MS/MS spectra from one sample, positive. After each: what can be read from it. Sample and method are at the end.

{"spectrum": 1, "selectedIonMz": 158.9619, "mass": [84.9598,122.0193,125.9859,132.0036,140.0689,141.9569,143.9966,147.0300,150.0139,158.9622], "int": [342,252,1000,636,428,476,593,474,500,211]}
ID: Unknown. RT 3.7 min.

{"spectrum": 2, "selectedIonMz": 311.0809, "mass": [92.0494,108.0442,154.0611,156.0109,156.0765,157.0148,173.0579,218.0214,245.1033,311.0805], "int": [217,428,105,343,1000,45,93,71,79,120], "ion": ["C6H6N+ from *c1ccc(N)cc1","C6H6NO+","C6H8N3O2+ from *Nc1cc(OC)nc(OC)n1","C6H6NO2S+ from *S(=O)(=O)c1ccc(N)cc1","C6H10N3O2+ from *Nc1cc(OC)nc(OC)n1","","","C6H8N3O4S+ from *S(=O)(=O)Nc1cc(OC)nc(OC)n1","C12H13N4O2+","C12H15N4O4S+ (precursor)"]}
ID: [M+H]+ of C12H14N4O4S, probably Sulfadimethoxine, COc1cc(NS(=O)(=O)c2ccc(N)cc2)nc(OC)n1. Confidence 0.79. RT 3.5 min.
Chance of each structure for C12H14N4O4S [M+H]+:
- Sulfadimethoxine, COc1cc(NS(=O)(=O)c2ccc(N)cc2)nc(OC)n1 (79%)
- sulphamoprine, COc1cc(OC)nc(NS(=O)(=O)c2ccc(N)cc2)n1 (9%)
- Sulfadoxine, COc1ncnc(NS(=O)(=O)c2ccc(N)cc2)c1OC (5%)
- none of these (7%)

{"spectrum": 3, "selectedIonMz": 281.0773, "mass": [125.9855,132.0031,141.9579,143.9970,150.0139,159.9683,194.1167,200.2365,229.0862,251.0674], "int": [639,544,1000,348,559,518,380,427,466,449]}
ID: Losses from the precursor: CH2O to 251.0674. RT 0.4 min.

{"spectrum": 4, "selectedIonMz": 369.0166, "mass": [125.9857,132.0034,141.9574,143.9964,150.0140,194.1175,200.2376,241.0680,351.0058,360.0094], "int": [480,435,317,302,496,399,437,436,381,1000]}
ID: Losses from the precursor: H2O to 351.0058. RT 3.1 min.

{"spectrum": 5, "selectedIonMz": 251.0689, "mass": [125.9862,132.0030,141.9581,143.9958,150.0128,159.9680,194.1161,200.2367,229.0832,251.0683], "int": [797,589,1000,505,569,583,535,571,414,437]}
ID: Unassigned. RT 0.6 min.

{"spectrum": 6, "selectedIonMz": 247.1660, "mass": [107.0598,124.0863,148.0862,165.1135], "int": [52,1000,238,102], "ion": ["C6H7N2+","C6H10N3+","C8H10N3+","C8H13N4+"]}
ID: Tentative composition C12H19N6+. Confidence 0.74. RT 11.9 min.

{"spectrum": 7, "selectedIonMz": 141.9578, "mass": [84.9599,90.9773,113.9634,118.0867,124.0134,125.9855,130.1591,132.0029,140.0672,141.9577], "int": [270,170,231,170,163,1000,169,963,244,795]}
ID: Losses from the precursor: CO to 113.9634. RT 2.1 min.

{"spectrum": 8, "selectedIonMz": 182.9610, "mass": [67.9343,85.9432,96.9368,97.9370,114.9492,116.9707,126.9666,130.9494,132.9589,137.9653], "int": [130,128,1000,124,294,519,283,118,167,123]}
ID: Likely inorganic or metal-containing ion. Confidence 0.80. RT 11.9 min.

{"spectrum": 9, "selectedIonMz": 256.2629, "mass": [88.0760,102.0912,144.1322,256.2620], "int": [51,156,46,1000], "ion": ["C4H10NO+","C5H12NO+","","C16H34NO+ (precursor)"]}
ID: Likely formula C16H33NO ([M+H]+, ion C16H34NO+). Confidence 0.84. RT 7.4 min.
Chance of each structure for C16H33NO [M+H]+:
- N-(12-methyltridecyl)acetamide, CC(=O)NCCCCCCCCCCCC(C)C (8%)
- Palmitamide, CCCCCCCCCCCCCCCC(N)=O (6%)
- N-(9-methyldecyl)pentanamide, CCCCC(=O)NCCCCCCCCC(C)C (5%)
- N-methylpentadecanamide, CCCCCCCCCCCCCCC(=O)NC (5%)
- none of these (76%)

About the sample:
Instrument: maXis
Preparation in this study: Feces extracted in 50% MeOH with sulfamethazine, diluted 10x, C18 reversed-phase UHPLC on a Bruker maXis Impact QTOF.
Run details: material: standard mix; method: C18 RP-UHPLC, Bruker maXis Impact; run type: standard
Dataset: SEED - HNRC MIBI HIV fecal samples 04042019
